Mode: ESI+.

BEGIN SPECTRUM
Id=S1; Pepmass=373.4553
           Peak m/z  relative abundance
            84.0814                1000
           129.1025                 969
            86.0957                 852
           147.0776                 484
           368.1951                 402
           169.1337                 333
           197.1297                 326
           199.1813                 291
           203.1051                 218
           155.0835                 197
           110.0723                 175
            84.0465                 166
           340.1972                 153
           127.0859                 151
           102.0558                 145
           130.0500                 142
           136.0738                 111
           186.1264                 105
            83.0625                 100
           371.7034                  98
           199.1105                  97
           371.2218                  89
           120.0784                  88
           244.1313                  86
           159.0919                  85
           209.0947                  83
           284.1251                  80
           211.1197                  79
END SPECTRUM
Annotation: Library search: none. No confident formula. Small ions: 159.0919 C10H11N2+, 130.0500 C5H8NO3+, 102.0558 C4H8NO2+, 86.0957 C5H12N+, 84.0814 C5H10N+. Commonly read as 86.0957 (leucine or isoleucine immonium), 84.0814 (lysine or pipecolate immonium), though other structures fit. Retention time: 2.1 min.

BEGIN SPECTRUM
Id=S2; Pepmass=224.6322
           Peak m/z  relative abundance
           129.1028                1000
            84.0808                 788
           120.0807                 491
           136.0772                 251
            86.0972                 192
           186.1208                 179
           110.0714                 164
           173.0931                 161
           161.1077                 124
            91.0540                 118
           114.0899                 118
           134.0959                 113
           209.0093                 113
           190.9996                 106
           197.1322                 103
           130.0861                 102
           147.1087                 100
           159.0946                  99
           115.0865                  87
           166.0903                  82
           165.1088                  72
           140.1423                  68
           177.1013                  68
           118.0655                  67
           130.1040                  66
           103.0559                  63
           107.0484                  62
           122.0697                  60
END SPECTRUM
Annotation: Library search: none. No confident formula. Retention time: 2.1 min.

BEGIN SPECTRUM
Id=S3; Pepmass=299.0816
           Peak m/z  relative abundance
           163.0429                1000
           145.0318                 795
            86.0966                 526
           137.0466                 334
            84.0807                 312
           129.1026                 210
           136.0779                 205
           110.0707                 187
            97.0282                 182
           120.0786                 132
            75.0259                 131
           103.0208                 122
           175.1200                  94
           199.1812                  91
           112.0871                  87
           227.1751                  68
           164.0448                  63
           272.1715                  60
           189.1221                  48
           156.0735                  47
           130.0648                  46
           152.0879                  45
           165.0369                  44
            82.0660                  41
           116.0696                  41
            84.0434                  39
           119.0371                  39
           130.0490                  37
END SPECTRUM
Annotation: [M+H]+ of C11H14N4O4S, probably 5'-Methylthioinosine, CSCC1OC(n2cnc3c(=O)[nH]cnc32)C(O)C1O. Retention time: 2.1 min.
Ranked candidates for C11H14N4O4S [M+H]+: 5'-Methylthioinosine, CSCC1OC(n2cnc3c(=O)[nH]cnc32)C(O)C1O: 0.74 | other: 0.26
Assigned peaks: m/z 75.0259 C3H7S+ | m/z 82.0660 C5H8N+ | m/z 84.0807 C5H10N+ | m/z 86.0966 C5H12N+ | m/z 97.0282 C5H5O2+ | m/z 103.0208 C4H7OS+ | m/z 110.0707 C5H8N3+ | m/z 112.0871 C5H10N3+ | m/z 130.0648 C9H8N+ | m/z 137.0466 C5H5N4O+ | m/z 145.0318 C6H9O2S+ | m/z 163.0429 C6H11O3S+ | m/z 165.0369 C9H9OS+

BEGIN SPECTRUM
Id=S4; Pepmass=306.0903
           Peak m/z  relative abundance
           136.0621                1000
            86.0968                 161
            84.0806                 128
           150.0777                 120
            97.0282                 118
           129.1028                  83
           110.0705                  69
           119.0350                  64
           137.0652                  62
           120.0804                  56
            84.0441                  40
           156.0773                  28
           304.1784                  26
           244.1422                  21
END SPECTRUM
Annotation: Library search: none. No confident formula. Small ions: 120.0804 C8H10N+, 86.0968 C5H12N+, 84.0806 C5H10N+. Commonly read as 86.0968 (leucine or isoleucine immonium), though other structures fit. Retention time: 2.2 min.

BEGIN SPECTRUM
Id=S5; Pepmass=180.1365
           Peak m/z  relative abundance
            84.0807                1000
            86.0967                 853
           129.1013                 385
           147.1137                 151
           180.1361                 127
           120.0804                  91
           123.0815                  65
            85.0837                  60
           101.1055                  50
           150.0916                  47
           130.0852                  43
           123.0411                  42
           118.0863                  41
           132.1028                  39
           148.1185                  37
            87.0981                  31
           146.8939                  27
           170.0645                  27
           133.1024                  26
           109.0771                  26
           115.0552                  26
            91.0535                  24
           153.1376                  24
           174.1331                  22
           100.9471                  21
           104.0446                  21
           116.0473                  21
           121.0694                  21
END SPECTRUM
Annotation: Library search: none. No confident formula. Small ions: 120.0804 C8H10N+, 86.0967 C5H12N+, 84.0807 C5H10N+. Commonly read as 86.0967 (leucine or isoleucine immonium), 84.0807 (lysine or pipecolate immonium), though other structures fit. Retention time: 2.2 min.

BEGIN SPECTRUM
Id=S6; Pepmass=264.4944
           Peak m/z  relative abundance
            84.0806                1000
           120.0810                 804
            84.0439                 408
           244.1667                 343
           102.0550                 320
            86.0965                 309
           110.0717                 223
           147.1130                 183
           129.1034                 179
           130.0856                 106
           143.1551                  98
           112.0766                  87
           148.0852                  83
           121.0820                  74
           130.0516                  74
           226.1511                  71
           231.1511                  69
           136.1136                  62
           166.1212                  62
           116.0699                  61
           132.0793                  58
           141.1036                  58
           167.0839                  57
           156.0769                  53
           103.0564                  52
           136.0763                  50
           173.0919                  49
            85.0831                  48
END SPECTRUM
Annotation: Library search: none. No confident formula. Retention time: 2.2 min.

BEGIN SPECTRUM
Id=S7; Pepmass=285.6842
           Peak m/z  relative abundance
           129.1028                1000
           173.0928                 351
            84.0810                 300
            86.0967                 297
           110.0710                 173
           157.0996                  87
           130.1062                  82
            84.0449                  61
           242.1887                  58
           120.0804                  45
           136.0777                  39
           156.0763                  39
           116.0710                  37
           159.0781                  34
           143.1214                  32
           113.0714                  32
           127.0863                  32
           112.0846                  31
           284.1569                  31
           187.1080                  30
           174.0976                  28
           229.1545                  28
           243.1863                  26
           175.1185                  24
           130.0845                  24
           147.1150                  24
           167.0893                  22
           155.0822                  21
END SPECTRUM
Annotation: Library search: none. No confident formula. Small ions: 84.0810 C5H10N+, 84.0449 C4H6NO+. Commonly read as 84.0810 (lysine or pipecolate immonium), though other structures fit. Retention time: 2.2 min.

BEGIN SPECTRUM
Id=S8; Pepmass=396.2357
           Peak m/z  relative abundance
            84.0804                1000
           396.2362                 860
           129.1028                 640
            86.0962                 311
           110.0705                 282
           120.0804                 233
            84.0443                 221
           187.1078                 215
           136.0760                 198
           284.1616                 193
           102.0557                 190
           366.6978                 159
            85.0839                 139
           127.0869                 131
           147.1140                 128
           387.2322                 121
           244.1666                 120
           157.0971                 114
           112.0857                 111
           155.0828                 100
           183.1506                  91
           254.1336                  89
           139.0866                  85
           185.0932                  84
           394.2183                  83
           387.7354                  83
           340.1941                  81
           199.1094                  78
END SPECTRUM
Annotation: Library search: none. No confident formula. Small ions: 129.1028 C6H13N2O+, 120.0804 C8H10N+, 102.0557 C4H8NO2+, 86.0962 C5H12N+, 84.0804 C5H10N+, 84.0443 C4H6NO+. Commonly read as 120.0804 (phenylalanine immonium), 86.0962 (leucine or isoleucine immonium), 84.0804 (lysine or pipecolate immonium), though other structures fit. Retention time: 2.2 min.

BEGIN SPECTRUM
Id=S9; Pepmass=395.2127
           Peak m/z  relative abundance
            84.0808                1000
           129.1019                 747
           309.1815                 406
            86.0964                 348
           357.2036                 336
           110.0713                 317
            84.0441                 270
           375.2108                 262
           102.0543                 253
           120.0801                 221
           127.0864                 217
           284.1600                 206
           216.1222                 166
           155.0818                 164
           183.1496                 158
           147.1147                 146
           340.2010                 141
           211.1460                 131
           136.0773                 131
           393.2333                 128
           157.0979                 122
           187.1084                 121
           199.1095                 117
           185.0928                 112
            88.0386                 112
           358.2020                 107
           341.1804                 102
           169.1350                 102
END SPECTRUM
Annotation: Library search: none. No confident formula. Precursor loses 3 H2O to 341.1804. Small ions: 102.0543 C4H8NO2+, 88.0386 C3H6NO2+, 86.0964 C5H12N+, 84.0808 C5H10N+, 84.0441 C4H6NO+. Commonly read as 86.0964 (leucine or isoleucine immonium), 84.0808 (lysine or pipecolate immonium), 84.0441 (glutamate or glutamine fragment), though other structures fit. Retention time: 2.2 min.

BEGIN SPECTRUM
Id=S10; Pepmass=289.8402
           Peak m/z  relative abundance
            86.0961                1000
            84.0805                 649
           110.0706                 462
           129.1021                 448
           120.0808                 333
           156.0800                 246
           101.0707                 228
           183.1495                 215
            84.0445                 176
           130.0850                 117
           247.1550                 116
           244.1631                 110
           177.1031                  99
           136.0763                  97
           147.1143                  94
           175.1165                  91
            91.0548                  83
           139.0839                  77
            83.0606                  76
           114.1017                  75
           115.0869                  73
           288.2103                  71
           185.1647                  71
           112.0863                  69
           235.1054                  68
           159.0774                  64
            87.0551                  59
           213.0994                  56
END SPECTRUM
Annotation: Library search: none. No confident formula. Small ions: 87.0551 C3H7N2O+, 86.0961 C5H12N+, 84.0805 C5H10N+, 84.0445 C4H6NO+, 83.0606 C4H7N2+. Commonly read as 86.0961 (leucine or isoleucine immonium), 84.0805 (lysine or pipecolate immonium), 84.0445 (glutamate or glutamine fragment), though other structures fit. Retention time: 2.2 min.

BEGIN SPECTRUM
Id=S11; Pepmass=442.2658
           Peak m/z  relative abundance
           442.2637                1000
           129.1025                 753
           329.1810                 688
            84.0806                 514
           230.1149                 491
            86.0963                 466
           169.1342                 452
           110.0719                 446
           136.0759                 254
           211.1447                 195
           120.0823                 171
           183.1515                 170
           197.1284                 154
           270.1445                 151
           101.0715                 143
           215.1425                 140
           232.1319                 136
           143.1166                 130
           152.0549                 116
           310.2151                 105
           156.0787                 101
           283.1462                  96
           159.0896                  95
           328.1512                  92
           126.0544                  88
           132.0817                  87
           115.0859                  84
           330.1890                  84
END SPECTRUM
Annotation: Ion C20H36N5O6+, likely [M+H]+ of C20H35N5O6; structure open. Retention time: 2.2 min.
Assigned peaks: m/z 84.0806 C5H10N+ | m/z 86.0963 C5H12N+ | m/z 101.0715 C4H9N2O+ | m/z 110.0719 C5H8N3+ | m/z 115.0859 C5H11N2O+ | m/z 126.0544 C6H8NO2+ | m/z 129.1025 C6H13N2O+ | m/z 132.0817 C9H10N+ | m/z 136.0759 C8H10NO+ | m/z 152.0549 C4H10NO5+ | m/z 169.1342 C9H17N2O+ | m/z 197.1284 C10H17N2O2+ | m/z 211.1447 C11H19N2O2+ | m/z 215.1425 C15H19O+ | m/z 230.1149 C9H16N3O4+ | m/z 270.1445 C12H20N3O4+ | m/z 283.1462 C17H19N2O2+ | m/z 328.1512 C14H22N3O6+ | m/z 329.1810 C14H25N4O5+ | m/z 330.1890 C14H26N4O5+• | m/z 442.2637 C20H36N5O6+ precursor

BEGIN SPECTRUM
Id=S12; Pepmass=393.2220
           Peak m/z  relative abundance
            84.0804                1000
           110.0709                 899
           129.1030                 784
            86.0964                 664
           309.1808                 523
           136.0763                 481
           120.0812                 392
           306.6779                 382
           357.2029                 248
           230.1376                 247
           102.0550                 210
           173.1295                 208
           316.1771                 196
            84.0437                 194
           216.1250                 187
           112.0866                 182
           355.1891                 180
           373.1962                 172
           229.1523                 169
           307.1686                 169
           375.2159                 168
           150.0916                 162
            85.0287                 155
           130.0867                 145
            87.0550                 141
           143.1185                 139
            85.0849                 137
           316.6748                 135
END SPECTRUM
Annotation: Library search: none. No confident formula. Small ions: 143.1185 C7H15N2O+, 136.0763 C8H10NO+, 129.1030 C6H13N2O+, 120.0812 C8H10N+, 112.0866 C5H10N3+, 110.0709 C5H8N3+, 102.0550 C4H8NO2+, 87.0550 C3H7N2O+, 86.0964 C5H12N+, 85.0287 C4H5O2+, 84.0804 C5H10N+, 84.0437 C4H6NO+. Commonly read as 136.0763 (tyrosine immonium), 120.0812 (phenylalanine immonium), 110.0709 (histidine immonium), though other structures fit. Retention time: 2.2 min.

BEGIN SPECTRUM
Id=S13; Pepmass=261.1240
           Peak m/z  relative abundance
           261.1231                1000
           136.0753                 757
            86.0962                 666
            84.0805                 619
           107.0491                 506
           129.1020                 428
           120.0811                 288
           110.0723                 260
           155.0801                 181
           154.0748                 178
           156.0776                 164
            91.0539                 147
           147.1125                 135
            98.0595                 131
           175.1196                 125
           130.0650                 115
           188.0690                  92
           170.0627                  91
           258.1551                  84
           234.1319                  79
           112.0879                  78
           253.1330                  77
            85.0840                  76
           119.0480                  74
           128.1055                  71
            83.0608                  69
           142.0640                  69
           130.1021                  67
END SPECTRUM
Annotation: [M+H]+ of C14H16N2O3; a weak lead is cyclo(tyrosyl-prolyl), O=C1NC(Cc2ccc(O)cc2)C(=O)N2CCCC12 or something close to it. Class: Carboxylic acids and derivatives. Retention time: 2.2 min.
Ranked candidates for C14H16N2O3 [M+H]+: cyclo(tyrosyl-prolyl), O=C1NC(Cc2ccc(O)cc2)C(=O)N2CCCC12: 0.65 | other: 0.35
Assigned peaks: m/z 83.0608 C4H7N2+ | m/z 84.0805 C5H10N+ | m/z 86.0962 C5H12N+ | m/z 91.0539 C7H7+ | m/z 98.0595 C5H8NO+ | m/z 107.0491 C7H7O+ | m/z 120.0811 C8H10N+ | m/z 129.1020 C6H13N2O+ | m/z 130.0650 C9H8N+ | m/z 136.0753 C8H10NO+ | m/z 154.0748 C7H10N2O2+• | m/z 261.1231 C14H17N2O3+ precursor

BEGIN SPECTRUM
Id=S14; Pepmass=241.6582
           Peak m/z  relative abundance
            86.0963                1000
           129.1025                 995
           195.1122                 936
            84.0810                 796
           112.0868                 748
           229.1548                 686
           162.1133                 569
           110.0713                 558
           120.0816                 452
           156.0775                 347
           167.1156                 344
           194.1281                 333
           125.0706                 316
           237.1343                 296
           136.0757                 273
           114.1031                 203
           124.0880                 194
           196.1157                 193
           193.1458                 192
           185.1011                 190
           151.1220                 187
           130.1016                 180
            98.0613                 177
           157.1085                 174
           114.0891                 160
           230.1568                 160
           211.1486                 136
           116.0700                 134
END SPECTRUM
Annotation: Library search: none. No confident formula. Retention time: 2.2 min.

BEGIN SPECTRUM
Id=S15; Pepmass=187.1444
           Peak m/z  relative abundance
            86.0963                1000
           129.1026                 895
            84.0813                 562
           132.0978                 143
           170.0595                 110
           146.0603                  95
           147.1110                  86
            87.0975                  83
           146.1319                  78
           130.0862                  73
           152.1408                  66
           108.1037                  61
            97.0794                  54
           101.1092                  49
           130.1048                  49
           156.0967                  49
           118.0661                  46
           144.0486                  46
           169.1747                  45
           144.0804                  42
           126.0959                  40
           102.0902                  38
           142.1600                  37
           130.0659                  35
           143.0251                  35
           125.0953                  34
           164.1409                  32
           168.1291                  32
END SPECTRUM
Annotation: Ion C9H19N2O2+, likely [M+H]+ of C9H18N2O2; structure open. A better scan would help confirm this. Retention time: 2.2 min.
Assigned peaks: m/z 84.0813 C5H10N+ | m/z 86.0963 C5H12N+ | m/z 129.1026 C6H13N2O+ (C3H6O lost) | m/z 130.0862 C6H12NO2+ (C3H7N lost)

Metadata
Organism or sample type: Eggerthella sinensis
Acquired on: maXis
Preparation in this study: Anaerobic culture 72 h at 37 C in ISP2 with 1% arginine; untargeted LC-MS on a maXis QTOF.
Setting: anaerobic, 37 C
Strain: DSM16107
Method: maXis
Medium: ISP2 with 1% arginine
Time: 72 h
Dataset: UCSF E lenta cultures of 30 isolates
